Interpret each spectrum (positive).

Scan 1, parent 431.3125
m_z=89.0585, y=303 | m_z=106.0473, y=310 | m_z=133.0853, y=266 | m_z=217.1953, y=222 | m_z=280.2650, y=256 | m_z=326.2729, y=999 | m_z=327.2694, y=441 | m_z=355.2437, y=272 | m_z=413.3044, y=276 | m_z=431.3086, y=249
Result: By mass alone: 89.0585 C4H9O2+. Retention 351 s.

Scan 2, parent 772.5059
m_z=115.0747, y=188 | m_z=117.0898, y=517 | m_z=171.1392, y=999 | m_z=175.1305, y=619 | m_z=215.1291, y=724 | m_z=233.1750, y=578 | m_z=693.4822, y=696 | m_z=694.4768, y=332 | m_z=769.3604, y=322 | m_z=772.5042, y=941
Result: Best ion formula, uncertain: C37H74NO15+. This scan alone may not settle the call. Retention 350 s.

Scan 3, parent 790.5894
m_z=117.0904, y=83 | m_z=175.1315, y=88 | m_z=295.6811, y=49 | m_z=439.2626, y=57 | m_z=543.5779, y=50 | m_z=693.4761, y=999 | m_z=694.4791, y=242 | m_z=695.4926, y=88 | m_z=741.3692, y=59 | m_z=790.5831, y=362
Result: Best ion formula, uncertain: C39H84NO14+. Another ion of the same compound would help confirm this. Much of the strong signal is not assigned to this ion. Retention 347 s.

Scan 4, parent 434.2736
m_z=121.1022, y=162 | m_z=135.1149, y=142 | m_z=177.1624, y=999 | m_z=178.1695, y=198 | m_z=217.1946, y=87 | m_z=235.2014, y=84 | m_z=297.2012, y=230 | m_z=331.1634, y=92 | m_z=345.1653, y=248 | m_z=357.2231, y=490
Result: Best ion formula, uncertain: C21H40NO8+. This scan alone may not settle the call. Much of the strong signal is not assigned to this ion. Retention 355 s.

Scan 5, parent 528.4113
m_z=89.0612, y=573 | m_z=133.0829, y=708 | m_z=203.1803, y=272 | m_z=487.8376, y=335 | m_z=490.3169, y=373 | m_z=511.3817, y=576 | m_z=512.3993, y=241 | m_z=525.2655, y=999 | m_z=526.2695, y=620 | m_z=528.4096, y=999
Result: Best ion formula, uncertain: C26H58NO9+. Much of the strong signal is not assigned to this ion. Retention 354 s.

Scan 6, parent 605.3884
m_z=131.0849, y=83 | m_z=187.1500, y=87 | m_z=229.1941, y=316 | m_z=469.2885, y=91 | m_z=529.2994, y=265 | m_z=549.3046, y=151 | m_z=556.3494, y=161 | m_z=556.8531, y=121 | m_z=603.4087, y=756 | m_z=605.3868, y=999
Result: Ion formula C29H58NaO11+; adduct and structure open. Another ion of the same compound would help confirm this. Retention 356 s.

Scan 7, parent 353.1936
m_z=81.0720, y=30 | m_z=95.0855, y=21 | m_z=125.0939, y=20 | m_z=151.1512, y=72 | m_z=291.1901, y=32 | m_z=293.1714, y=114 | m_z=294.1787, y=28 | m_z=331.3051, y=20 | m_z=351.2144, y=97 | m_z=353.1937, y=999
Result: Best ion formula, uncertain: C17H30NaO6+. Retention 345 s.

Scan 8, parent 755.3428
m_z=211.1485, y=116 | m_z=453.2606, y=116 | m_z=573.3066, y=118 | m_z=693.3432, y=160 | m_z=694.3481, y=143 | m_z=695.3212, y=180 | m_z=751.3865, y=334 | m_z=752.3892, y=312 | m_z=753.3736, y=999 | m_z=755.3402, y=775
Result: Best ion formula, uncertain: C35H56NaO16+. Another ion of the same compound would help confirm this. Retention 344 s.

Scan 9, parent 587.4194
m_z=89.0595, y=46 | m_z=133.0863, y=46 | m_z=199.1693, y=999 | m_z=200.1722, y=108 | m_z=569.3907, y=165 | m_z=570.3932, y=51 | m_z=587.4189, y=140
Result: Tentative formulas, best first: C30H59N4O5S+ (score 0.10, explains 73%). Retention 337 s.

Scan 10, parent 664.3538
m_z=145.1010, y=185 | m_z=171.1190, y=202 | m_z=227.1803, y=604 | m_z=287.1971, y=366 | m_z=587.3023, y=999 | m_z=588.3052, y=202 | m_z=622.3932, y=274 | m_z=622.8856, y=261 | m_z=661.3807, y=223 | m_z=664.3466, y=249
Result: Best ion formula, uncertain: C31H54NO14+. This scan alone may not settle the call. Retention 344 s.

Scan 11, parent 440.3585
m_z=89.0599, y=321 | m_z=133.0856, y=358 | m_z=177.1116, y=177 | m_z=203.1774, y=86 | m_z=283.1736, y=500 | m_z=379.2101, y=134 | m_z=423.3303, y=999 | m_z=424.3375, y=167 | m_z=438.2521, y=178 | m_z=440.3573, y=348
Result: Tentatively CCCCCCCCCCOCCOCCOCCOCCOCCOCCO or a related isomer (C22H46O7, [M+NH4]+). Class: Organooxygen compounds. Retention 352 s.
Structure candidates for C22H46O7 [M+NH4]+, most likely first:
  CCCCCCCCCCOCCOCCOCCOCCOCCOCCO 60%
  CC(C)CCCCCCCOCCOCCOCCOCCOCCOCCO 5%
  CCCCCC(CCC)COCCOCCOCCOCCOCCOCCO 3%
  something else 32%
Peak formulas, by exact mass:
  89.0599: C4H9O2+
  133.0856: C6H13O3+
  177.1116: C8H17O4+
  283.1736: C12H27O7+ loss of C10H23N
  423.3303: C22H47O7+ loss of NH3
  440.3573: C22H50NO7+ (precursor)

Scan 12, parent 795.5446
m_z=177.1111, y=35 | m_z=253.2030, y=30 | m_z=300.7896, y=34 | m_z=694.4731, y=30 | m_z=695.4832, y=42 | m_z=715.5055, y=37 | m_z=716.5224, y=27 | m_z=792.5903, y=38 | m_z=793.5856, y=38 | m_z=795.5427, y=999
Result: Best ion formula, uncertain: C39H80NaO14+. Another ion of the same compound would help confirm this. Retention 347 s.

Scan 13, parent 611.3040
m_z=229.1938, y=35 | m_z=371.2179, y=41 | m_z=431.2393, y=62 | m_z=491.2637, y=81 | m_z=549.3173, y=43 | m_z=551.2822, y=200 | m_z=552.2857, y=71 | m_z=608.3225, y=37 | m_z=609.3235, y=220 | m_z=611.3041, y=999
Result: Best ion formula, uncertain: C29H48NaO12+. This scan alone may not settle the call. Retention 355 s.
Peak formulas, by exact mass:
  229.1938: C17H25+
  371.2179: C21H32NaO4+
  431.2393: C23H36NaO6+ loss of C6H12O6
  491.2637: C27H39O8+ loss of C2H9NaO4
  551.2822: C27H44NaO10+ loss of C2H4O2
  611.3041: C29H48NaO12+ (precursor)

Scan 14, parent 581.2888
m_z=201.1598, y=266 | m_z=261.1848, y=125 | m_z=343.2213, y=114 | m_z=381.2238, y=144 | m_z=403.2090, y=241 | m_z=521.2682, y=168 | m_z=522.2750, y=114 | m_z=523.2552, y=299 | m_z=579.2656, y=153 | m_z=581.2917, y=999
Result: Mass differences fit C2H4O2 to 521.2682. Retention 331 s.

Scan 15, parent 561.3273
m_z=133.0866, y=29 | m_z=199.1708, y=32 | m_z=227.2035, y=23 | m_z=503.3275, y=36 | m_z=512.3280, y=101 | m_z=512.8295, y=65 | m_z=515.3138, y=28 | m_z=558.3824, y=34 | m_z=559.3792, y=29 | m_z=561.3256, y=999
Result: Ion formula C26H50NaO11+; adduct and structure open. This scan alone may not settle the call. Retention 339 s.

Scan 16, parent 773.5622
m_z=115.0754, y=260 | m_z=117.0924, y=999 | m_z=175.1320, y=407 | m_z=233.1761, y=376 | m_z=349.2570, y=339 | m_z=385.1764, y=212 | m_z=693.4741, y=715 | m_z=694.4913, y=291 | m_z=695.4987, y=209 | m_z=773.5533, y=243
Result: Best ion formula, uncertain: C39H81O14+. Retention 348 s.

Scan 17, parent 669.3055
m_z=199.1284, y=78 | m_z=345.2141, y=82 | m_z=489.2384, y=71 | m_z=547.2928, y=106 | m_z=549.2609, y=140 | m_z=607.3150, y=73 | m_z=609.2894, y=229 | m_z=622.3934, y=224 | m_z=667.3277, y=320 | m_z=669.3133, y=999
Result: No annotation. Retention 343 s.

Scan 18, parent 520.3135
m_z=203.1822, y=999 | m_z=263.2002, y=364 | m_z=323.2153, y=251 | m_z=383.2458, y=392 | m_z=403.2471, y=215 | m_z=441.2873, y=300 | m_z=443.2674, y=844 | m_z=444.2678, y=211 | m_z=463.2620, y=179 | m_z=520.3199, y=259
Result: Ion formula C25H46NO10+; adduct and structure open. This scan alone may not settle the call. Retention 349 s.

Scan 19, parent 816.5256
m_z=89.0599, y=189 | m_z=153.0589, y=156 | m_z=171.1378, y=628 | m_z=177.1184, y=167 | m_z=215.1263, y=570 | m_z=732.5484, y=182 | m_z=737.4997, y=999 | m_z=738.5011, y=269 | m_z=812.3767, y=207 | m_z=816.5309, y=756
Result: By mass alone: 89.0599 C4H9O2+. Retention 350 s.

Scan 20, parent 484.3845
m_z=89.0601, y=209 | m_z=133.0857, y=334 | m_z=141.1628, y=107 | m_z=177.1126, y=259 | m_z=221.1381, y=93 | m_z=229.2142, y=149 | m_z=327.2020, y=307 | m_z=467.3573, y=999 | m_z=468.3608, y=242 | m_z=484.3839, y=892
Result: Tentatively CCCCCCCCCCOCCOCCOCCOCCOCCOCCOCCO or a related isomer (C24H50O8, [M+NH4]+). Class: Organooxygen compounds. Retention 353 s.
Structure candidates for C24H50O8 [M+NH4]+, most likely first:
  CCCCCCCCCCOCCOCCOCCOCCOCCOCCOCCO 55%
  CC(C)CCCCCCCOCCOCCOCCOCCOCCOCCOCCO 6%
  something else 39%
Peak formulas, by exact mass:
  89.0601: C4H9O2+
  133.0857: C6H13O3+
  141.1628: C10H21+
  177.1126: C8H17O4+
  221.1381: C10H21O5+
  327.2020: C14H31O8+ loss of C10H23N
  467.3573: C24H51O8+ loss of NH3
  484.3839: C24H54NO8+ (precursor)

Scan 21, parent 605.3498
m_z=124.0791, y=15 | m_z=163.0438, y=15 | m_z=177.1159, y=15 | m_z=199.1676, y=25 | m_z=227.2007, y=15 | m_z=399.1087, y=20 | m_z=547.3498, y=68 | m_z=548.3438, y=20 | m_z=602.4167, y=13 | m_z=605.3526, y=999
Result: Ion formula C28H54NaO12+; adduct and structure open. This scan alone may not settle the call. Retention 338 s.

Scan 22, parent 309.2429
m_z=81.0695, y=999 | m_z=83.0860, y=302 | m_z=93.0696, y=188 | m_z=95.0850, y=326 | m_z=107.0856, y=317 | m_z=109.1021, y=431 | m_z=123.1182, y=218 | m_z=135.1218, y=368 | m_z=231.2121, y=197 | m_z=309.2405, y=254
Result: Ion formula C19H33O3+; adduct and structure open. This scan alone may not settle the call. Retention 348 s.
Peak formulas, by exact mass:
  81.0695: C6H9+
  83.0860: C6H11+
  93.0696: C7H9+
  95.0850: C7H11+
  107.0856: C8H11+
  309.2405: C19H33O3+ (precursor)

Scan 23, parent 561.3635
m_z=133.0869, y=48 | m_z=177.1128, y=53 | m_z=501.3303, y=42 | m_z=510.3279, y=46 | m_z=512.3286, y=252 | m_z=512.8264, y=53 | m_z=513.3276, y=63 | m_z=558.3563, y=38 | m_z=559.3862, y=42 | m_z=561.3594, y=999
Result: Best ion formula, uncertain: C27H54NaO10+. Another ion of the same compound would help confirm this. Retention 356 s.

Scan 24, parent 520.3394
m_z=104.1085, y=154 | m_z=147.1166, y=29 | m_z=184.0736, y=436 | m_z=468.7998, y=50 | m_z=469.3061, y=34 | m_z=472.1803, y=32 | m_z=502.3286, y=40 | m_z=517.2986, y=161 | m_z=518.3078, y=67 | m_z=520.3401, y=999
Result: Ion C26H51NO7P+, likely [M+H]+ of C26H50NO7P; structure open. Class: Glycerophospholipids. Retention 340 s.
Peak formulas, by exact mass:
  147.1166: C11H15+
  184.0736: C5H15NO4P+
  502.3286: C26H49NO6P+ loss of H2O
  520.3401: C26H51NO7P+ (precursor)

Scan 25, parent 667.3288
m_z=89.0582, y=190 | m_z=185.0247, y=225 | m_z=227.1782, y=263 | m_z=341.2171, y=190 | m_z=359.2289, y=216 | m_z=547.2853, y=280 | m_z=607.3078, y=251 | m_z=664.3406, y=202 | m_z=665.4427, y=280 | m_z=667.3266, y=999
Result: Best ion formula, uncertain: C32H52NaO13+. This scan alone may not settle the call. Retention 341 s.

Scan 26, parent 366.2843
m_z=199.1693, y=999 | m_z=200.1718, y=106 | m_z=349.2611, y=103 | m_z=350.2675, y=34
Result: Best ion formula, uncertain: C18H40NO6+. Another ion of the same compound would help confirm this. Retention 335 s.
Peak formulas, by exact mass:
  199.1693: C12H23O2+ loss of C6H17NO4

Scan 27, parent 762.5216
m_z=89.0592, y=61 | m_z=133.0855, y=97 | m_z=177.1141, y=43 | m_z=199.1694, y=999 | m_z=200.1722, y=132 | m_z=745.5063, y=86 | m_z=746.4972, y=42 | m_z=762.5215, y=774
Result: [M+NH4]+ of C36H72O15, probably CCCCCCCCCC(=O)OCCOCCOCCOCCOCCOCCOCCOCCOCCOCCOCCOCCOCCO. Class: Fatty Acyls. Retention 337 s.
Structure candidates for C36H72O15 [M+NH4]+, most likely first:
  CCCCCCCCCC(=O)OCCOCCOCCOCCOCCOCCOCCOCCOCCOCCOCCOCCOCCO 73%
  something else 27%
Peak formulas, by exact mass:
  89.0592: C4H9O2+ (piece *CCOCCO)
  133.0855: C6H13O3+ (piece *CCOCCOCCO)
  199.1694: C12H23O2+ (piece *CCOC(=O)CCCCCCCCC)
  762.5215: C36H76NO15+ (precursor)

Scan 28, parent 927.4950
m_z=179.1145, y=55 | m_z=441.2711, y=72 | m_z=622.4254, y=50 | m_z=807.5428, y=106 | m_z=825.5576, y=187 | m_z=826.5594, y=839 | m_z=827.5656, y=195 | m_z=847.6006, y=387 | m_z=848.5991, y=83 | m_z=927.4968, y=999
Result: Best ion formula, uncertain: C47H75O18+. Much of the strong signal is not assigned to this ion. Retention 340 s.

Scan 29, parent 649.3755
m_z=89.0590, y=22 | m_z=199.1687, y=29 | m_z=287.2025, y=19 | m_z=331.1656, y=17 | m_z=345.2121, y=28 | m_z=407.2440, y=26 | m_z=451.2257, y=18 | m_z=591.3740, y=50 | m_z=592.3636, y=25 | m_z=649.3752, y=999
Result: Best ion formula, uncertain: C30H58NaO13+. This scan alone may not settle the call. Retention 338 s.

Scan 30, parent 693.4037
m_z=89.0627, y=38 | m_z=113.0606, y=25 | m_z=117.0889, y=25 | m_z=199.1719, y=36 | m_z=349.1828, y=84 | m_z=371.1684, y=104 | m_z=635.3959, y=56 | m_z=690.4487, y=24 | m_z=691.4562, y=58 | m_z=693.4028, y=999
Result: Best ion formula, uncertain: C32H62NaO14+. Another ion of the same compound would help confirm this. Retention 339 s.

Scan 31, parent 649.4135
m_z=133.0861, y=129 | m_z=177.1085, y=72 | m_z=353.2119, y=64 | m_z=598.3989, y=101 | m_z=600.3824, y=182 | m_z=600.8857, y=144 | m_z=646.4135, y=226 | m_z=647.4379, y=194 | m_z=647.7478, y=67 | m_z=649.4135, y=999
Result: Ion formula C31H62NaO12+; adduct and structure open. Another ion of the same compound would help confirm this. Retention 356 s.

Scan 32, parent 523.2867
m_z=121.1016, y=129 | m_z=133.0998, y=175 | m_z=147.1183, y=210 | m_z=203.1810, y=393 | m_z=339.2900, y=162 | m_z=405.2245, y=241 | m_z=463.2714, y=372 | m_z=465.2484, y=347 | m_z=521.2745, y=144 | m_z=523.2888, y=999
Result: Best ion formula, uncertain: C26H44NaO9+. This scan alone may not settle the call. Retention 347 s.

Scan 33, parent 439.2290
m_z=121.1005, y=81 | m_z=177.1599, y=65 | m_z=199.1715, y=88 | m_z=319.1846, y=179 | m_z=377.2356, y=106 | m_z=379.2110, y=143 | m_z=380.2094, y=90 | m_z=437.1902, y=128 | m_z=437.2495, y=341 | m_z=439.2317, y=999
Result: Best ion formula, uncertain: C21H36NaO8+. This scan alone may not settle the call. Retention 340 s.

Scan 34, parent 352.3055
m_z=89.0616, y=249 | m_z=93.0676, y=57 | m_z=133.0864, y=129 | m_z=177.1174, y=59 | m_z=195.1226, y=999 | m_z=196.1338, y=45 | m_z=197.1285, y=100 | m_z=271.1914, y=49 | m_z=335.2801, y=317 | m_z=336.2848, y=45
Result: Best ion formula, uncertain: C18H42NO5+. This scan alone may not settle the call. Retention 351 s.
Structure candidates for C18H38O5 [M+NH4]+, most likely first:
  2-[2-[2-(2-decoxyethoxy)ethoxy]ethoxy]ethanol, CCCCCCCCCCOCCOCCOCCOCCO 39%
  something else 61%
Peak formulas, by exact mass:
  195.1226: C8H19O5+ loss of C10H23N
  335.2801: C18H39O5+ loss of NH3

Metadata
Sample origin: Homo sapiens
MS platform: maXis impact HD
Extract: 90% ethanol-water
Method: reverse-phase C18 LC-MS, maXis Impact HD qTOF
Material: stool (fecal swab)
Study: American Gut Phase 1 - Metabolomics
Keywords: human, stool, fecal, metabolome
MassIVE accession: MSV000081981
